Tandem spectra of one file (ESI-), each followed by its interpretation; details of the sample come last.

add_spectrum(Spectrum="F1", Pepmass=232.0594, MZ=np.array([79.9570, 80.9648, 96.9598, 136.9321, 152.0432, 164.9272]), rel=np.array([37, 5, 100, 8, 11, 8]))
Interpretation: Reads as multiply charged ion. This ion alone may not settle the call. (p = 0.90). RT = 12.1 min Energy setting: 35.

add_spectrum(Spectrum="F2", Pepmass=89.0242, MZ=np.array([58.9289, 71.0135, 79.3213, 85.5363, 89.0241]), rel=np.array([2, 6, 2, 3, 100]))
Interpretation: [M-H]- of C3H6O3; a weak lead is Lactic acid, CC(O)C(=O)O or something close to it. RT = 11.9 min Energy setting: 35.

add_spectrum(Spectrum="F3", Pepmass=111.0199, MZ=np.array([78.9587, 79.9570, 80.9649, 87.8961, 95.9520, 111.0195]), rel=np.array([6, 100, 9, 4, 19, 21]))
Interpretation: Reads as inorganic or metal-containing ion. (p = 0.80) The spectrum may be mixed. RT = 11.9 min Energy setting: 35.

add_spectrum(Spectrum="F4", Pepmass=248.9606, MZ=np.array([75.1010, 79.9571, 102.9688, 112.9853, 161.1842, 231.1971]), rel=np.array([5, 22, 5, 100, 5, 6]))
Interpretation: Reads as inorganic or metal-containing ion. (p = 0.65). RT = 12.0 min Energy setting: 35.

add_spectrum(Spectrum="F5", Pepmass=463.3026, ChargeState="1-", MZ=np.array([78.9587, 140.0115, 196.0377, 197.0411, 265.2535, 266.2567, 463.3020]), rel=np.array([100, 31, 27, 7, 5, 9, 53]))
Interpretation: Probably LPE O-18:2, C23H46NO6P, as [M-H]-. What was isolated is the M+1 isotope of that ion. (p = 0.88). RT = 11.7 min Energy setting: 35.

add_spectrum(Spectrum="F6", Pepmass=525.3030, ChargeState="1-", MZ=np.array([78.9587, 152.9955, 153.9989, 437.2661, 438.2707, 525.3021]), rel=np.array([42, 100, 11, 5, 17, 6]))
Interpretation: Ion formula C24H47NO9P-; adduct and structure open. Likely class: Glycerophospholipids. What was isolated is the M+1 isotope of that ion. (p = 0.98). RT = 12.0 min Energy setting: 35.

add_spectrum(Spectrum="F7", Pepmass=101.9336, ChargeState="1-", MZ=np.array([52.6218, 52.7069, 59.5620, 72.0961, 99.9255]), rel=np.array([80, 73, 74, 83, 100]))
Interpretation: Reads as inorganic or metal-containing ion. This scan alone may not settle the call. (p = 0.78). RT = 12.2 min Energy setting: 35.

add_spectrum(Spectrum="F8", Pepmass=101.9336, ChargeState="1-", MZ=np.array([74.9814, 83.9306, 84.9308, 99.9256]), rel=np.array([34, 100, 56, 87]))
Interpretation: Reads as inorganic or metal-containing ion. This scan alone may not settle the call. (p = 0.78). RT = 11.9 min Energy setting: 35.

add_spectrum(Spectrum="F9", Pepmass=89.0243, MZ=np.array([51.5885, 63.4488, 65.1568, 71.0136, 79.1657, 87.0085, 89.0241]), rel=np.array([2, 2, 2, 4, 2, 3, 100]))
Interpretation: Likely formula C3H6O3 ([M-H]-, ion C3H5O3-). RT = 12.2 min Energy setting: 35.

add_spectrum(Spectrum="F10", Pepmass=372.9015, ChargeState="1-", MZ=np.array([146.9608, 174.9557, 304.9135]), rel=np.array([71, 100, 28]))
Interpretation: Reads as inorganic or metal-containing ion. (p = 0.80). RT = 12.0 min Energy setting: 35.

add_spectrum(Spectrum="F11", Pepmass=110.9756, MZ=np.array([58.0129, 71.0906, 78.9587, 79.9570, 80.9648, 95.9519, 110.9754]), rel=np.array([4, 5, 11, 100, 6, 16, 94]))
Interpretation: Likely Methyl bisulfate, COS(=O)(=O)O (CH4O4S, [M-H]-). Likely class: Organic sulfuric acids and derivatives. (p = 0.81) The spectrum may be mixed. RT = 12.2 min Energy setting: 35.
Ranked candidates for CH4O4S [M-H]-: Methyl bisulfate, COS(=O)(=O)O (0.81) | not listed (0.19)

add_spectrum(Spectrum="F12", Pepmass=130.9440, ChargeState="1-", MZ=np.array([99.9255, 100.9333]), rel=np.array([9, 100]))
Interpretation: Reads as inorganic or metal-containing ion. (p = 0.80). RT = 11.9 min Energy setting: 35.

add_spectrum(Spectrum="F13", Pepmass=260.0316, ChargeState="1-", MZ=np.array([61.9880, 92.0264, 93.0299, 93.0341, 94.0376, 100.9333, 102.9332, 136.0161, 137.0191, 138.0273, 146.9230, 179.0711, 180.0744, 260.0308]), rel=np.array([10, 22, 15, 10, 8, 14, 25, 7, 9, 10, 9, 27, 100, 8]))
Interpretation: Ion formula C10H11O6S-; adduct and structure open. What was isolated is the M+1 isotope of that ion. RT = 11.9 min Energy setting: 35.

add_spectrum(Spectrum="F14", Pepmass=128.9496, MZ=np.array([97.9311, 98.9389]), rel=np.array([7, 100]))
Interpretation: Reads as inorganic or metal-containing ion. (p = 0.80). RT = 11.9 min Energy setting: 35.

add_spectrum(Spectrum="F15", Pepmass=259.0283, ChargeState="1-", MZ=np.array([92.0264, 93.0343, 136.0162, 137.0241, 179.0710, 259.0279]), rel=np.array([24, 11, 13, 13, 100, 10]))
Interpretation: Likely propyl 4-hydroxybenzoate sulfate, CCCOC(=O)c1ccc(OS(=O)(=O)O)cc1 (C10H12O6S, [M-H]-). Likely class: Benzene and substituted derivatives. (p = 0.76). RT = 11.9 min Energy setting: 35.
Ranked candidates for C10H12O6S [M-H]-: propyl 4-hydroxybenzoate sulfate, CCCOC(=O)c1ccc(OS(=O)(=O)O)cc1 (0.76) | not listed (0.24)

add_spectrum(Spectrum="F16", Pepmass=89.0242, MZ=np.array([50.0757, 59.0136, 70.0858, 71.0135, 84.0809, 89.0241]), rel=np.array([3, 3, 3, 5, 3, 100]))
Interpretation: Tentative composition C3H5O3-. May be an in-source fragment. (p = 0.54). RT = 11.7 min Energy setting: 35.

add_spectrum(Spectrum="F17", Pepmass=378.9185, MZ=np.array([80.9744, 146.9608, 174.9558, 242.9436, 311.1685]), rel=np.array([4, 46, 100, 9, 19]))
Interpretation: Reads as inorganic or metal-containing ion. (p = 0.80). RT = 12.1 min Energy setting: 35.

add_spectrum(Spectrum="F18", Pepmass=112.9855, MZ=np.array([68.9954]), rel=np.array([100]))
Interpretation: Likely Trifluoroacetic acid, O=C(O)C(F)(F)F (C2HF3O2, [M-H]-). (p = 0.81). RT = 11.9 min Energy setting: 35.
Ranked candidates for C2HF3O2 [M-H]-: Trifluoroacetic acid, O=C(O)C(F)(F)F (0.81) | not listed (0.19)

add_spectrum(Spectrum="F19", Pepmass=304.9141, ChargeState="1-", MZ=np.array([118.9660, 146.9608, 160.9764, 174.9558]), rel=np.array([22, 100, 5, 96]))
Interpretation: Reads as inorganic or metal-containing ion. (p = 0.80). RT = 11.9 min Energy setting: 35.

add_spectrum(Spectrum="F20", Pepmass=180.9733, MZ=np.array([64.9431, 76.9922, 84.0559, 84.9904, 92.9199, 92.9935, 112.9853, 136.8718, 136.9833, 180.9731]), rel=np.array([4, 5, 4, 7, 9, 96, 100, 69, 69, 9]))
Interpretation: Reads as inorganic or metal-containing ion. (p = 0.80) The spectrum may be mixed. RT = 12.0 min Energy setting: 35.

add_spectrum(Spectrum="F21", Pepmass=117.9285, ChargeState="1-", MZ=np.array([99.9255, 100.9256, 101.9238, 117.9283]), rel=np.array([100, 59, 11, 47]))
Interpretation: Reads as inorganic or metal-containing ion. This scan alone may not settle the call. (p = 0.78). RT = 12.0 min Energy setting: 35.

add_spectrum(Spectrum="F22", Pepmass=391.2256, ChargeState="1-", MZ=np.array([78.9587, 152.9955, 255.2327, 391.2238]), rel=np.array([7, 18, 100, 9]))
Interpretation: [M-H]- of C19H37O6P; a weak lead is CPA(16:0/0:0), CCCCCCCCCCCCCCCC(=O)OCC1COP(=O)(O)O1 or something close to it. Likely class: Glycerophospholipids. (p = 0.63). RT = 11.7 min Energy setting: 35.
Ranked candidates for C19H37O6P [M-H]-: CPA(16:0/0:0), CCCCCCCCCCCCCCCC(=O)OCC1COP(=O)(O)O1 (0.63) | not listed (0.37)

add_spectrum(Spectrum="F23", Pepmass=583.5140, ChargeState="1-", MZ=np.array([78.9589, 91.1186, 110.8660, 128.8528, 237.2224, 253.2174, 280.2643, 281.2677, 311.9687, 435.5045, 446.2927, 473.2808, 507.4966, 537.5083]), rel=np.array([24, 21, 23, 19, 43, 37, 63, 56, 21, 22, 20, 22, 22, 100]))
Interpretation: Ion formula C35H68NO5-; adduct and structure open. What was isolated is the M+1 isotope of that ion. RT = 11.8 min Energy setting: 35.

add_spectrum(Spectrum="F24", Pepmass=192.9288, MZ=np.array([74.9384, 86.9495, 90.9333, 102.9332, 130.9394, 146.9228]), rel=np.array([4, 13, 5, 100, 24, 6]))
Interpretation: Reads as inorganic or metal-containing ion. (p = 0.80). RT = 11.9 min Energy setting: 35.

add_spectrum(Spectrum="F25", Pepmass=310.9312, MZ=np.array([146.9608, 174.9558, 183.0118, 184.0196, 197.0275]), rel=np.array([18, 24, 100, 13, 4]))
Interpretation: Reads as inorganic or metal-containing ion. This scan alone may not settle the call. (p = 0.78) The spectrum may be mixed. RT = 11.9 min Energy setting: 35.

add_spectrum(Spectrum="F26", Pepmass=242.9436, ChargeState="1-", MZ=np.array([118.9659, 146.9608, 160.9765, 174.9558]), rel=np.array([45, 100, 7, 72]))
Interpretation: Reads as inorganic or metal-containing ion. (p = 0.80). RT = 11.9 min Energy setting: 35.

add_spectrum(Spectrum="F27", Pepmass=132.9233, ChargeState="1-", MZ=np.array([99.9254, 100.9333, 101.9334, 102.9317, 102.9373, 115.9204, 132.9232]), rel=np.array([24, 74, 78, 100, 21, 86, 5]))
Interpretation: Reads as inorganic or metal-containing ion. (p = 0.80). RT = 11.9 min Energy setting: 35.

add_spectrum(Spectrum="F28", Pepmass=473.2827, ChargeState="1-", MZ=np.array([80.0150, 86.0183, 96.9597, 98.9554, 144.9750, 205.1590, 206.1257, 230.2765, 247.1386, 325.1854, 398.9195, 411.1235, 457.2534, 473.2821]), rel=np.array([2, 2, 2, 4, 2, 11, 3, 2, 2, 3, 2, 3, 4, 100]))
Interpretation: Tentative composition C28H42O4P-. This scan alone may not settle the call. RT = 11.7 min Energy setting: 35.

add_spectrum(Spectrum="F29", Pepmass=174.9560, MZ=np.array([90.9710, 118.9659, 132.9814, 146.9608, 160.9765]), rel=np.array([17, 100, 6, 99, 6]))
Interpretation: Likely calcium adduct ion: CaC3H3O6-. (p = 0.89). RT = 11.8 min Energy setting: 35.

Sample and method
Organism or sample type: Homo sapiens
MS platform: Thermo Fusion Tribrid Orbitrap
Study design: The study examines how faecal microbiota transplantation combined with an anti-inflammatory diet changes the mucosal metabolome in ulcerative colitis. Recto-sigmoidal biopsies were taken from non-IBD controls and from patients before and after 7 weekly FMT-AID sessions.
Run details: clinical group: non-IBD control; treatment: none (non-IBD control); material: colon biopsy; factor: Control; chromatography: Reversed phase; ACQUITY UPLC CSH C18 (100 x 1 mm, 1.7 um)
Dataset: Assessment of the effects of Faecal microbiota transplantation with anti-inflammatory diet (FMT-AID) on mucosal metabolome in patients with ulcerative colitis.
